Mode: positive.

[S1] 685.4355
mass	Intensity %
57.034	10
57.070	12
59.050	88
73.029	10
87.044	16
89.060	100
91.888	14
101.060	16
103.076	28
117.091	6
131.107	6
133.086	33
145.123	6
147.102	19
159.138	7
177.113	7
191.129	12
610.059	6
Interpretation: Tentative composition C42H63NaO4P+. This ion alone may not settle the call. Eluted at 436 s.

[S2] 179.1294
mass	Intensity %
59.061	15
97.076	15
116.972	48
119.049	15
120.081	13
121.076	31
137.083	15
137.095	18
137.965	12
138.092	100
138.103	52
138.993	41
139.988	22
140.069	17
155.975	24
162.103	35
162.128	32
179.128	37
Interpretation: Tentative composition C9H15N4+. Eluted at 495 s.

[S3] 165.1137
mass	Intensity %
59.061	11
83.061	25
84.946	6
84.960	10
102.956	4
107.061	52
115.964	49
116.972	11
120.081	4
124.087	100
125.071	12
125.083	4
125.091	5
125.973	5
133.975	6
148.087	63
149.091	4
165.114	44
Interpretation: Tentative composition C8H13N4+. Estimated probability 0.88. Eluted at 499 s.
Annotated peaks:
59.061 = C2H7N2+
83.061 = C4H7N2+ (loss of C4H6N2)
107.061 = C6H7N2+ (loss of C2H6N2)
124.087 = C6H10N3+ (loss of C2H3N)
148.087 = C8H10N3+ (loss of NH3)
165.114 = precursor

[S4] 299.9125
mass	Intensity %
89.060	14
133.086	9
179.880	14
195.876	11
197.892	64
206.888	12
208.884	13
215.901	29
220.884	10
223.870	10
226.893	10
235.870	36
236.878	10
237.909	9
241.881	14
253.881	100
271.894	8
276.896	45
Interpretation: Reads as inorganic or metal-containing ion. Estimated probability 0.80. Eluted at 512 s.

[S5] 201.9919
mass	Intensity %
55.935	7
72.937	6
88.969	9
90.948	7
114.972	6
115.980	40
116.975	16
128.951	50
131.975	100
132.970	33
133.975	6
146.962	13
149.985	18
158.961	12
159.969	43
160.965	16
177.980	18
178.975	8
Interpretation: Reads as inorganic or metal-containing ion. Estimated probability 0.80. Eluted at 512 s.

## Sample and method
Source: Homo sapiens
Mass spectrometer: Q Exactive
Study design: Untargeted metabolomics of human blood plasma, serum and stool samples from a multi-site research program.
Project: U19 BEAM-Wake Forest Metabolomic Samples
